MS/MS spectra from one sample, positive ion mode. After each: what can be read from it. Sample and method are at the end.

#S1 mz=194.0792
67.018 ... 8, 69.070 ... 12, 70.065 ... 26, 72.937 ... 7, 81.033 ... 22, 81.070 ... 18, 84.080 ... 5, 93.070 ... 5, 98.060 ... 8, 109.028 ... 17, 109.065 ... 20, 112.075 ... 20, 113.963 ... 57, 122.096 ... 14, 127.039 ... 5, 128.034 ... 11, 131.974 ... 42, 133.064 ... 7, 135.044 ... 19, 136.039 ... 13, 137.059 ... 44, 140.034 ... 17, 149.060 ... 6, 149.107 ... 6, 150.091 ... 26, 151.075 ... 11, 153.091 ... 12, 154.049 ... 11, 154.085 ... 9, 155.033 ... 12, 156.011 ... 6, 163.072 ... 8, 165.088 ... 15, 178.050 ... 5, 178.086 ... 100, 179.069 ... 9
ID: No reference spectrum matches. Formula: undetermined. Neutral losses: HNCO to 151.075. Fragments with one fitting formula: 154.049 C7H8NO3+, 150.091 C9H12NO+, 140.034 C6H6NO3+, 128.034 C5H6NO3+, 127.039 C6H7O3+, 122.096 C8H12N+, 112.075 C6H10NO+, 109.065 C7H9O+, 109.028 C6H5O2+, 98.060 C5H8NO+, 93.070 C7H9+, 81.070 C6H9+, 81.033 C5H5O+, 70.065 C4H8N+, 69.070 C5H9+, 67.018 C4H3O+. Eluted at 44 s.

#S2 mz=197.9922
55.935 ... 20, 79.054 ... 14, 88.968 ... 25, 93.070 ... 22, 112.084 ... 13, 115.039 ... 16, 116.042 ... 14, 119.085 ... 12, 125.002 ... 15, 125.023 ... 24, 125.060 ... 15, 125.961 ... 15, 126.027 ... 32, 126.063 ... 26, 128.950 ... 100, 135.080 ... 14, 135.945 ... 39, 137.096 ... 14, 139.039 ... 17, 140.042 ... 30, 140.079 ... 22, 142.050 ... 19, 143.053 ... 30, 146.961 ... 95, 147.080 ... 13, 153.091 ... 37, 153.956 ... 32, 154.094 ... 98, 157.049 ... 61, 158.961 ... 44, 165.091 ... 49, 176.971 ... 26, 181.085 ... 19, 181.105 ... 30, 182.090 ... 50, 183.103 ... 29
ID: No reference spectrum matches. Formula: undetermined. Eluted at 93 s.

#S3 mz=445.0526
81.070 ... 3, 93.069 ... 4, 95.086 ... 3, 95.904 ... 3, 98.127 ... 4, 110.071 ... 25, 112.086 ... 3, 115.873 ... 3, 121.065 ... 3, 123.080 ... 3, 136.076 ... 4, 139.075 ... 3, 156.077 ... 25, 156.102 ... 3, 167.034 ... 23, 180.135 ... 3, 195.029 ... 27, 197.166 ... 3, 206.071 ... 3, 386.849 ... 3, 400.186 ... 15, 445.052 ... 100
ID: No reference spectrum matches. Formula: undetermined. Fragments with one fitting formula: 156.102 C8H14NO2+, 136.076 C8H10NO+, 123.080 C8H11O+, 112.086 C5H10N3+, 110.071 C5H8N3+, 95.086 C7H11+, 93.069 C7H9+, 81.070 C6H9+. Eluted at 155 s.

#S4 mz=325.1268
62.060 ... 11, 67.054 ... 16 <C5H7+>, 69.070 ... 25 <C5H9+>, 79.054 ... 17 <C6H7+>, 93.070 ... 43 <C7H9+>, 95.049 ... 9 <C6H7O+>, 95.085 ... 53 <C7H11+>, 97.065 ... 44 <C6H9O+>, 100.076 ... 14, 111.080 ... 25 <C7H11O+>, 115.075 ... 35 <C6H11O2+>, 121.065 ... 19 <C8H9O+>, 123.044 ... 28 <C7H7O2+>, 139.075 ... 44 <C8H11O2+>, 157.086 ... 13 <C8H13O3+>, 167.034 ... 78 <C8H7O4+>, 168.042 ... 29 <C8H8O4+•>, 169.049 ... 12 <C8H9O4+>, 176.070 ... 13, 177.054 ... 11 <C10H9O3+>, 189.055 ... 8 <C11H9O3+>, 193.049 ... 27 <C10H9O4+>, 195.029 ... 62 <C9H7O5+>, 205.049 ... 38 <C11H9O4+>, 233.044 ... 12, 239.078 ... 15, 243.101 ... 17 <C15H15O3+ (CH6O4 lost)>, 247.060 ... 64 <C13H11O5+ (C3H10O2 lost)>, 271.096 ... 20 <C16H15O4+ (3 H2O lost)>, 283.068 ... 100, 284.071 ... 27, 289.106 ... 81 <C16H17O5+ (2 H2O lost)>, 306.075 ... 22, 307.079 ... 8, 307.116 ... 39, 325.124 ... 11 <C16H21O7+ precursor>
ID: C16H21O7+; most likely C16H20O7 as [M+H]+. No structure assigned. Eluted at 169 s.

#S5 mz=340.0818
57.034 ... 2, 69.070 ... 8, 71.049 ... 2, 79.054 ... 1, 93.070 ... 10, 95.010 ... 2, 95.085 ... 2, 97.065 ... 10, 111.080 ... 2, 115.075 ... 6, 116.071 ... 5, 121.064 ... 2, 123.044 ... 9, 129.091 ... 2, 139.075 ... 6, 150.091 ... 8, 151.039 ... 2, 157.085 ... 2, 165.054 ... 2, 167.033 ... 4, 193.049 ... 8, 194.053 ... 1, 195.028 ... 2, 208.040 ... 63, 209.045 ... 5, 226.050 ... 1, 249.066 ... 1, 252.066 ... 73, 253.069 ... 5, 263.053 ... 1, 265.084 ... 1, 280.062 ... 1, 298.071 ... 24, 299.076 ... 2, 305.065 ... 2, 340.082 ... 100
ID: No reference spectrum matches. Formula candidates: C13H19NNaO6S+ (96% of fragment height). Neutral losses: C2H2O to 298.071, C5H8O4 to 208.040. Fragments with one fitting formula: 139.075 C8H11O2+, 123.044 C7H7O2+, 116.071 C5H10NO2+, 115.075 C6H11O2+, 97.065 C6H9O+, 93.070 C7H9+, 69.070 C5H9+. Eluted at 184 s.

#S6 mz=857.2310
67.054 ... 2, 79.054 ... 1, 81.033 ... 5 <C5H5O+>, 81.070 ... 12 <C6H9+>, 95.085 ... 28 <C7H11+>, 96.089 ... 1, 97.101 ... 1, 99.080 ... 2, 105.070 ... 2, 123.044 ... 8 <C7H7O2+>, 123.080 ... 51 <C8H11O+>, 124.084 ... 3, 141.091 ... 8 <C8H13O2+>, 151.039 ... 7 <C8H7O3+>, 167.033 ... 14 <C8H7O4+>, 169.049 ... 16 <C8H9O4+>, 177.055 ... 2, 179.034 ... 1, 181.049 ... 2, 189.055 ... 2, 193.049 ... 24 <C10H9O4+>, 194.053 ... 1, 195.028 ... 24, 205.049 ... 7 <C11H9O4+>, 213.090 ... 1, 221.044 ... 3, 227.106 ... 2, 231.102 ... 1, 245.117 ... 4, 249.112 ... 1, 255.101 ... 2, 273.112 ... 18 <C16H17O4+>, 274.115 ... 2, 291.122 ... 100, 292.125 ... 9, 429.120 ... 3
ID: Ion formula probably C38H49O18S2+. This ion alone may not settle the call. Eluted at 198 s.

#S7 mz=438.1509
81.070 ... 1, 95.085 ... 2 <C7H11+>, 99.080 ... 1, 100.076 ... 2 <C5H10NO+>, 123.080 ... 1, 148.061 ... 1, 148.075 ... 1, 151.072 ... 3 <C7H12NaO2+>, 153.088 ... 1, 162.091 ... 1, 163.072 ... 2 <C8H12NaO2+>, 165.088 ... 1, 167.033 ... 1, 183.098 ... 1, 184.075 ... 3 <C12H10NO+>, 193.049 ... 1, 194.153 ... 2 <C12H20NO+>, 195.029 ... 1 <C9H7O5+>, 195.098 ... 1, 204.138 ... 15 <C13H18NO+>, 205.142 ... 2, 217.010 ... 2 <C9H6NaO5+>, 222.148 ... 4 <C13H20NO2+>, 226.120 ... 37 <C13H17NNaO+>, 227.123 ... 4, 229.096 ... 2, 242.115 ... 1, 244.130 ... 10 <C13H19NNaO2+>, 376.151 ... 1, 394.161 ... 22 <C21H25NNaO5+ (CO2 lost)>, 395.165 ... 3, 402.130 ... 1, 410.158 ... 1, 420.141 ... 35 <C22H23NNaO6+ (H2O lost)>, 421.143 ... 6, 438.151 ... 100 <C22H25NNaO7+ precursor>
ID: C22H25NNaO7+; most likely C22H25NO7 as [M+Na]+. No structure assigned. This ion alone may not settle the call. Eluted at 199 s.

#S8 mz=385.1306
55.018 ... 3, 55.054 ... 5 <C4H7+>, 67.054 ... 5 <C5H7+>, 79.054 ... 4, 81.033 ... 11 <C5H5O+>, 81.070 ... 26 <C6H9+>, 95.085 ... 57 <C7H11+>, 99.080 ... 3, 105.070 ... 4 <C8H9+>, 123.044 ... 17 <C7H7O2+>, 123.080 ... 76 <C8H11O+>, 124.083 ... 4, 141.091 ... 13 <C8H13O2+>, 151.039 ... 13 <C8H7O3+>, 167.034 ... 36 <C8H7O4+>, 169.049 ... 25 <C8H9O4+>, 177.054 ... 7 <C10H9O3+>, 179.033 ... 3, 181.049 ... 3, 189.054 ... 6 <C11H9O3+>, 193.049 ... 40 <C10H9O4+>, 194.053 ... 3, 195.029 ... 39 <C9H7O5+>, 196.032 ... 3, 205.049 ... 13 <C11H9O4+>, 221.044 ... 6 <C11H9O5+>, 225.087 ... 3, 227.106 ... 3, 245.117 ... 7 <C15H17O3+>, 249.110 ... 5, 255.101 ... 3, 261.107 ... 6, 273.112 ... 25 <C16H17O4+>, 291.122 ... 100 <C16H19O5+ (C2H6O2S lost)>, 292.125 ... 10, 337.159 ... 4
ID: Ion formula probably C18H25O7S+. This ion alone may not settle the call. Eluted at 204 s.

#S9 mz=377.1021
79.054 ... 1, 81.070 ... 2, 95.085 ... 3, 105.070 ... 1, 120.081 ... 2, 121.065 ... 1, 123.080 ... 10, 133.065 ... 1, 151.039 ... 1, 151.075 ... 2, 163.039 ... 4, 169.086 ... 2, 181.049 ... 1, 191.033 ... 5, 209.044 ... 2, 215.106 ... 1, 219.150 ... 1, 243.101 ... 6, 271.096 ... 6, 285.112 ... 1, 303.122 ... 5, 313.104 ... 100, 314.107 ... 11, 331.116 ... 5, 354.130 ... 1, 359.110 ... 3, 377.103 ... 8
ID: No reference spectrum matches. Formula: undetermined. Fragments with one fitting formula: 123.080 C8H11O+. Eluted at 215 s.

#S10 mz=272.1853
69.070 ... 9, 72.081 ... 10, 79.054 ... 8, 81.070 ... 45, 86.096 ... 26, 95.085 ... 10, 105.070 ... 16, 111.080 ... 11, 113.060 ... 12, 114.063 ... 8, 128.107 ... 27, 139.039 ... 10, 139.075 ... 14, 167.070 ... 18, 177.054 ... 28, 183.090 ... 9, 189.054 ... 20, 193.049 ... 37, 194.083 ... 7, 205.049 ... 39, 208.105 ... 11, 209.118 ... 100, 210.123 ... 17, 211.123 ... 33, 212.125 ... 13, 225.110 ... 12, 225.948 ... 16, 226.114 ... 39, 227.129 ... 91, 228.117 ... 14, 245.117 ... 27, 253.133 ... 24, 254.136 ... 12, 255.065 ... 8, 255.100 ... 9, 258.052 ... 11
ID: Ion formula probably C14H26NO4+. Eluted at 216 s.

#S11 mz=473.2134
139.072 ... 100 <C6H12NaO2+>, 140.076 ... 2, 151.072 ... 21 <C7H12NaO2+>, 163.039 ... 1, 171.098 ... 21 <C7H16NaO3+>, 181.049 ... 1, 183.099 ... 6 <C8H16NaO3+>, 189.054 ... 2, 207.028 ... 5 <C10H7O5+>, 233.044 ... 1, 257.117 ... 2, 259.132 ... 2, 303.122 ... 4 <C17H19O5+>, 441.199 ... 5
ID: Ion formula probably C24H34NaO8+. Eluted at 226 s.

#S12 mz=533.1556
95.085 ... 1, 98.021 ... 3 <C2H5NNaO2+>, 123.081 ... 1, 137.060 ... 1, 139.072 ... 3 <C6H12NaO2+>, 151.073 ... 5 <C7H12NaO2+>, 152.032 ... 1, 163.073 ... 1, 167.034 ... 1, 168.008 ... 1, 183.099 ... 1, 186.019 ... 3, 191.031 ... 1, 195.028 ... 1, 209.053 ... 6 <C7H10N2NaO4+>, 213.109 ... 1, 225.030 ... 1, 243.041 ... 51, 244.043 ... 2, 269.114 ... 4 <C15H18NaO3+>, 313.104 ... 23, 314.108 ... 2, 347.091 ... 5, 365.113 ... 2, 373.107 ... 1, 383.122 ... 1, 389.101 ... 2, 414.135 ... 1, 430.127 ... 1, 432.143 ... 1, 458.124 ... 5 <C21H25NNaO7S+ (C2H5NO2 lost)>, 476.134 ... 8 <C21H27NNaO8S+ (C2H3NO lost)>, 477.136 ... 1, 489.165 ... 4 <C22H30N2NaO7S+ (CO2 lost)>, 515.143 ... 1, 533.156 ... 100 <C23H30N2NaO9S+ precursor>
ID: C23H30N2NaO9S+; most likely C23H30N2O9S as [M+Na]+. No structure assigned. This ion alone may not settle the call. Eluted at 228 s.

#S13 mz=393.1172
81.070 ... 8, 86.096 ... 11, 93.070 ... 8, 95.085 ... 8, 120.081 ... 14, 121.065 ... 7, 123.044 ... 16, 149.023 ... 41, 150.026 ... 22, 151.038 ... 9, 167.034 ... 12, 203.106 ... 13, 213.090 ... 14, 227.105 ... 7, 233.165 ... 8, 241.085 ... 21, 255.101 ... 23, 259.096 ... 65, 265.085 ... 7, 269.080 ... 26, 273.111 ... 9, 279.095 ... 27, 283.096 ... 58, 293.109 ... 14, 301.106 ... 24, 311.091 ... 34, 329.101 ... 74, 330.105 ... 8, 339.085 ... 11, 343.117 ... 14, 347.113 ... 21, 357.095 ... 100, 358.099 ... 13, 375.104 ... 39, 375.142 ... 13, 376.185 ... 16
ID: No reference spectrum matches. Formula: undetermined. Neutral losses: 2 H2O to 357.095, 3 H2O to 339.085, CH2O2 + H2O to 329.101. Fragments with one fitting formula: 123.044 C7H7O2+, 121.065 C8H9O+, 120.081 C8H10N+, 95.085 C7H11+, 93.070 C7H9+, 86.096 C5H12N+, 81.070 C6H9+. Eluted at 230 s.

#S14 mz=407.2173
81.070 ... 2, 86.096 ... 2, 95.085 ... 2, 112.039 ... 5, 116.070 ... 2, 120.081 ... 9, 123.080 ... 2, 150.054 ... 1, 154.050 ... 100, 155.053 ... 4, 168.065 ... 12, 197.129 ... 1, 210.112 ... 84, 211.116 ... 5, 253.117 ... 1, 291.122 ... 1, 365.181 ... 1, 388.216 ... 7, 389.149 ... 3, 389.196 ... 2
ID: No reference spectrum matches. Formula candidates: C21H31N2O6+ (78% of fragment height). Fragments with one fitting formula: 168.065 C8H10NO3+, 154.050 C7H8NO3+, 120.081 C8H10N+, 112.039 C5H6NO2+. Eluted at 238 s.

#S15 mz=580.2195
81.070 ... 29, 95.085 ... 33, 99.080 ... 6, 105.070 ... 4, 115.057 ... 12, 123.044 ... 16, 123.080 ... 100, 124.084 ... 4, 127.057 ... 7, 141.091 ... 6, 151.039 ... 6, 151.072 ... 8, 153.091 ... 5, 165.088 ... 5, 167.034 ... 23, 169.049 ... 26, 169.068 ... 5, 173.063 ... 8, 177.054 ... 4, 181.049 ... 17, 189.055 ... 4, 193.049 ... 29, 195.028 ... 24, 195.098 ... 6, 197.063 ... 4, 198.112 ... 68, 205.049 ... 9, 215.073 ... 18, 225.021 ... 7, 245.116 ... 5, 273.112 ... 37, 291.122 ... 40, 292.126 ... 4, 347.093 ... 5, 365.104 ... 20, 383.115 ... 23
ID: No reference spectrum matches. Formula candidates: C22H39NNaO15+ (94% of fragment height); C28H38NO10S+ (97% of fragment height). Fragments with one fitting formula: 169.049 C8H9O4+, 141.091 C8H13O2+, 123.080 C8H11O+, 123.044 C7H7O2+, 99.080 C6H11O+, 95.085 C7H11+, 81.070 C6H9+. Eluted at 248 s.

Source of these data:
Species: Alternaria
Acquired on: Q Exactive
Method: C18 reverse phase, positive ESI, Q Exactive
Material: fungal culture extract
Time: 3 weeks
Extract: ethyl acetate
Study: Chemical and Genetic Fungal Diversity
Tags: LCMS, ALTERNARIA
